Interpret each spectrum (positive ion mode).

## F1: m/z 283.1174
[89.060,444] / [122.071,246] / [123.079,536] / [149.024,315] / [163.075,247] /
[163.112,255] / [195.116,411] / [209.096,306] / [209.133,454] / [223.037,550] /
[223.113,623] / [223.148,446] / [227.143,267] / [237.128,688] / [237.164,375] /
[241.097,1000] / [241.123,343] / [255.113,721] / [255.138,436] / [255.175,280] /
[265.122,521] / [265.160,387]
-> Best ion formula, uncertain: C14H19O6+. This scan alone may not settle the call. tR 9.3 min.

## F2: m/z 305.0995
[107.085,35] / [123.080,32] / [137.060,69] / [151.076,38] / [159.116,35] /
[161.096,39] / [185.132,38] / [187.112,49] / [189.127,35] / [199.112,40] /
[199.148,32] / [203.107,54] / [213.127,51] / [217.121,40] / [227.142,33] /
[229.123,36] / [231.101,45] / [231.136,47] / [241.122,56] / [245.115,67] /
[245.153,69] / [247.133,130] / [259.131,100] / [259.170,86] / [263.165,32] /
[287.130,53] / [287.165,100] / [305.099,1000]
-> Best ion formula, uncertain: C14H18NaO6+. This scan alone may not settle the call. tR 9.4 min.

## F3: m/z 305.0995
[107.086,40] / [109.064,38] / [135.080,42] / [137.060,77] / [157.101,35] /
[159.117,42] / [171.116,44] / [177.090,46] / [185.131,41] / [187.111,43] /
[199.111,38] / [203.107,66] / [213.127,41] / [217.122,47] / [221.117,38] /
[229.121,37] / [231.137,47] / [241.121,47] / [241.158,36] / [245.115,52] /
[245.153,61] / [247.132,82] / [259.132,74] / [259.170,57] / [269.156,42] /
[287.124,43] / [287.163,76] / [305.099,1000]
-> Best ion formula, uncertain: C14H18NaO6+. This scan alone may not settle the call. tR 9.4 min.

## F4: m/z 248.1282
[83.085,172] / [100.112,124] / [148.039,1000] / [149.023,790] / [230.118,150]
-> [M+H]+ of C14H17NO3, probably 2-(cyclohexylcarbamoyl)benzoic acid, O=C(O)c1ccccc1C(=O)NC1CCCCC1. Class: Benzene and substituted derivatives. Estimated probability 0.76. tR 9.1 min.
Candidates for C14H17NO3 [M+H]+, with the chance of each: 2-(cyclohexylcarbamoyl)benzoic acid, O=C(O)c1ccccc1C(=O)NC1CCCCC1, p=0.76; something else, p=0.24
Fragment ions: 83.085: C6H11+ (piece *C1CCCCC1); 100.112: C6H14N+ (piece *NC1CCCCC1); 148.039: C8H6NO2+; 149.023: C8H5O3+ (piece *C(=O)c1ccccc1C(=O)O); 230.118: C14H16NO2+ (H2O lost)

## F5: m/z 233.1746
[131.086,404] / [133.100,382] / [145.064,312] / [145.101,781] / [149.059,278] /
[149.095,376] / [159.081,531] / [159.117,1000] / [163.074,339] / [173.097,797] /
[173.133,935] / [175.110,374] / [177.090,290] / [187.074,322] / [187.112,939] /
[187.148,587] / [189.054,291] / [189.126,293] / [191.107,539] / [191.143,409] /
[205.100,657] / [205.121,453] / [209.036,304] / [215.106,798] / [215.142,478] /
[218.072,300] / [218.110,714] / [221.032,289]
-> No confident match or formula. tR 9.3 min.

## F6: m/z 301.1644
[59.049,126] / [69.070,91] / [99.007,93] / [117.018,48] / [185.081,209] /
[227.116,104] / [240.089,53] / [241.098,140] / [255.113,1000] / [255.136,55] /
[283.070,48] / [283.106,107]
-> Best ion formula, uncertain: C15H25O6+. This scan alone may not settle the call. Much of the strong signal is not assigned to this ion. tR 9.3 min.

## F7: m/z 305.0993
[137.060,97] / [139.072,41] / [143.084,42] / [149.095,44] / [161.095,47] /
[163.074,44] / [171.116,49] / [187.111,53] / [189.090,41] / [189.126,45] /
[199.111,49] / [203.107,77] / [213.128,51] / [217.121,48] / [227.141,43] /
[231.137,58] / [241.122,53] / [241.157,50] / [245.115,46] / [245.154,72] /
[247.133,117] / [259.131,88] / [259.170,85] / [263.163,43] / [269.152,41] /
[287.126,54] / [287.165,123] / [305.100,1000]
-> Best ion formula, uncertain: C14H18NaO6+. This scan alone may not settle the call. tR 9.5 min.

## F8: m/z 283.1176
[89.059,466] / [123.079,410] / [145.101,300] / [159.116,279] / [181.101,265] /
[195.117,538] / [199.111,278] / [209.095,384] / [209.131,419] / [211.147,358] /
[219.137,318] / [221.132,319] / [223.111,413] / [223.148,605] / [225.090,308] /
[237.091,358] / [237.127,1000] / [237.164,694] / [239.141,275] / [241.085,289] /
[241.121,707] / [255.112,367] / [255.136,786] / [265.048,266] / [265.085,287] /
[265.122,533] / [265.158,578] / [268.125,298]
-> Best ion formula, uncertain: C14H19O6+. This scan alone may not settle the call. tR 9.5 min.

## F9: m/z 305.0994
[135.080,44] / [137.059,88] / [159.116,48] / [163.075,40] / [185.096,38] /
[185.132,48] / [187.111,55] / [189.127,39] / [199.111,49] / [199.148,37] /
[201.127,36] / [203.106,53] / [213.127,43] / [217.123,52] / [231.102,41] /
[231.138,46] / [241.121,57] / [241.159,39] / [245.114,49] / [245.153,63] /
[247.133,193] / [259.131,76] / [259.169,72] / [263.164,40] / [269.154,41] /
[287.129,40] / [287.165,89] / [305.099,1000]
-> Best ion formula, uncertain: C14H18NaO6+. This scan alone may not settle the call. tR 9.6 min.

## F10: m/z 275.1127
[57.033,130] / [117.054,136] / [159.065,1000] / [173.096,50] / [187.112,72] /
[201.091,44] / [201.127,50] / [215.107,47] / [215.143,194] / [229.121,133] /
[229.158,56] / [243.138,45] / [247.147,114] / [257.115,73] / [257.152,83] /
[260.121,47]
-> Best ion formula, uncertain: C12H19O7+. Estimated probability 0.57. tR 9.4 min.
Candidates for C12H18O7 [M+H]+, with the chance of each: 2,3-diacetyloxypropyl 4-oxopentanoate, CC(=O)CCC(=O)OCC(COC(C)=O)OC(C)=O, p=0.09; CC(=O)CCC(=O)OC(COC(C)=O)COC(C)=O (in silico), p=0.08; something else, p=0.83
Fragment ions: 57.033: C3H5O+; 117.054: C5H9O3+; 159.065: C7H11O4+

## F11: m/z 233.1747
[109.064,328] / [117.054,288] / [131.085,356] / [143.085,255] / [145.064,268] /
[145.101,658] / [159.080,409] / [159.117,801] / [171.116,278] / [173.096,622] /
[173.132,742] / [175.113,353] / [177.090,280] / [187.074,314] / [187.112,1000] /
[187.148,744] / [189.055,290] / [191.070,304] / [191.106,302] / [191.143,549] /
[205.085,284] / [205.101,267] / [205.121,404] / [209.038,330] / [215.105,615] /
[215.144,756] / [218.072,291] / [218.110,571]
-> Best ion formula, uncertain: C12H25O4+. The call may need more than this one scan. tR 9.5 min.

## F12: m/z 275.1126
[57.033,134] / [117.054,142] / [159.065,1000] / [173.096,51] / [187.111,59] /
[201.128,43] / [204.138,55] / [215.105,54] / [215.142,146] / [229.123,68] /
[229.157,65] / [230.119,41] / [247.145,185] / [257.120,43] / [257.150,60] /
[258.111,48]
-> Best ion formula, uncertain: C12H19O7+. Possibly formed in the source. Estimated probability 0.57. tR 9.8 min.
Fragment ions: 57.033: C3H5O+; 117.054: C5H9O3+; 159.065: C7H11O4+

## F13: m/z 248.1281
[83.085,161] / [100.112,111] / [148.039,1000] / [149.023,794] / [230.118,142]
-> [M+H]+ of C14H17NO3, probably 2-(cyclohexylcarbamoyl)benzoic acid, O=C(O)c1ccccc1C(=O)NC1CCCCC1. Class: Benzene and substituted derivatives. Estimated probability 0.76. tR 8.9 min.
Candidates for C14H17NO3 [M+H]+, with the chance of each: 2-(cyclohexylcarbamoyl)benzoic acid, O=C(O)c1ccccc1C(=O)NC1CCCCC1, p=0.76; something else, p=0.24
Fragment ions: 83.085: C6H11+ (piece *C1CCCCC1); 100.112: C6H14N+ (piece *NC1CCCCC1); 148.039: C8H6NO2+; 149.023: C8H5O3+ (piece *C(=O)c1ccccc1C(=O)O); 230.118: C14H16NO2+ (H2O lost)

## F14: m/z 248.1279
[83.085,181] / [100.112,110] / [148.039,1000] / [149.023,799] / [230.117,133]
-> [M+H]+ of C14H17NO3, probably 2-(cyclohexylcarbamoyl)benzoic acid, O=C(O)c1ccccc1C(=O)NC1CCCCC1. Class: Benzene and substituted derivatives. Estimated probability 0.76. tR 9.2 min.
Candidates for C14H17NO3 [M+H]+, with the chance of each: 2-(cyclohexylcarbamoyl)benzoic acid, O=C(O)c1ccccc1C(=O)NC1CCCCC1, p=0.76; something else, p=0.24
Fragment ions: 83.085: C6H11+ (piece *C1CCCCC1); 100.112: C6H14N+ (piece *NC1CCCCC1); 148.039: C8H6NO2+; 149.023: C8H5O3+ (piece *C(=O)c1ccccc1C(=O)O); 230.117: C14H16NO2+ (H2O lost)

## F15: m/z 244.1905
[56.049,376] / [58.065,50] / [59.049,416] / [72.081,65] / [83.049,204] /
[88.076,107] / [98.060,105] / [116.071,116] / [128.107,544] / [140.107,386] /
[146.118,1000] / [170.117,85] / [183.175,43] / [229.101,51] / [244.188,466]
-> Tentatively CC(C)(O)CON1C(C)(C)CC(=O)CC1(C)C (C13H25NO3, [M+H]+). Estimated probability 0.63. tR 9.7 min.
Candidates for C13H25NO3 [M+H]+, with the chance of each: CC(C)(O)CON1C(C)(C)CC(=O)CC1(C)C, p=0.63; CC(C)(O)CON1CCC(=O)C(C)(C)C1(C)C, p=0.07; something else, p=0.30
Fragment ions: 56.049: C3H6N+; 58.065: C3H8N+; 59.049: C3H7O+; 72.081: C4H10N+; 83.049: C5H7O+; 88.076: C4H10NO+; 98.060: C5H8NO+; 116.071: C5H10NO2+; 128.107: C7H14NO+; 140.107: C8H14NO+; 146.118: C7H16NO2+ (C6H10O lost); 170.117: C9H16NO2+ (C4H10O lost); 183.175: C12H23O+ (CH3NO2 lost); 244.188: C13H26NO3+ precursor

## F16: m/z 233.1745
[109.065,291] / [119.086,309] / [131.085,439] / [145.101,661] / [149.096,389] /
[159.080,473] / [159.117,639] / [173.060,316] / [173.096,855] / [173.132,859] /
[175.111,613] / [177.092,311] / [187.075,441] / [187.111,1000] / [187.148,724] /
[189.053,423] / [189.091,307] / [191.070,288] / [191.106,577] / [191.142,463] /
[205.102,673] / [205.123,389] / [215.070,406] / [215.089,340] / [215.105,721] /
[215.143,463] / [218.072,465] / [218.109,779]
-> No annotation. tR 9.6 min.

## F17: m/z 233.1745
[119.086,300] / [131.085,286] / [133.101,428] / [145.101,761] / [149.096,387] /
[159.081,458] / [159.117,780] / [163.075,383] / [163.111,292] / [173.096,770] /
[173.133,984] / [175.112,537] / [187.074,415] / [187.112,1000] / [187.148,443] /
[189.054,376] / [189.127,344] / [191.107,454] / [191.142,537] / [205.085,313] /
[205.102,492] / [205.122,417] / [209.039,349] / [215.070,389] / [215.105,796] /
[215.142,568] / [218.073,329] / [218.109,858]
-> No confident match or formula. tR 9.7 min.

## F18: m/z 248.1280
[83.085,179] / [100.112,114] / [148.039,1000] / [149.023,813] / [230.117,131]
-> [M+H]+ of C14H17NO3, probably 2-(cyclohexylcarbamoyl)benzoic acid, O=C(O)c1ccccc1C(=O)NC1CCCCC1. Class: Benzene and substituted derivatives. Estimated probability 0.76. tR 9.2 min.
Candidates for C14H17NO3 [M+H]+, with the chance of each: 2-(cyclohexylcarbamoyl)benzoic acid, O=C(O)c1ccccc1C(=O)NC1CCCCC1, p=0.76; something else, p=0.24
Fragment ions: 83.085: C6H11+ (piece *C1CCCCC1); 100.112: C6H14N+ (piece *NC1CCCCC1); 148.039: C8H6NO2+; 149.023: C8H5O3+ (piece *C(=O)c1ccccc1C(=O)O); 230.117: C14H16NO2+ (H2O lost)

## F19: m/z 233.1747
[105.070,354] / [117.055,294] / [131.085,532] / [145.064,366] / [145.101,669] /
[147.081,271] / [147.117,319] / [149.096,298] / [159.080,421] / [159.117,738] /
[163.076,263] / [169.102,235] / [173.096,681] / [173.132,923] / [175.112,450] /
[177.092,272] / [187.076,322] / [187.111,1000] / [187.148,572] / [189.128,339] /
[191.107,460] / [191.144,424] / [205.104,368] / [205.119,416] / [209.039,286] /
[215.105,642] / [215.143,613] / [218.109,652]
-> Fragments with one fitting formula: 117.055 C5H9O3+. tR 9.5 min.

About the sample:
Source given for the study: environmental samples
MS platform: Q Exactive
Study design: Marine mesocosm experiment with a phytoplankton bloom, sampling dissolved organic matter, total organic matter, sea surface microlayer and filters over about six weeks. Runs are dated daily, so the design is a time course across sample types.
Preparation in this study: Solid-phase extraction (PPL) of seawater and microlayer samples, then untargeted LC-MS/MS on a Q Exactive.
Sample: extract: solid-phase extraction (PPL); material: dissolved organic matter; setting: seaspray mesocosm
Project: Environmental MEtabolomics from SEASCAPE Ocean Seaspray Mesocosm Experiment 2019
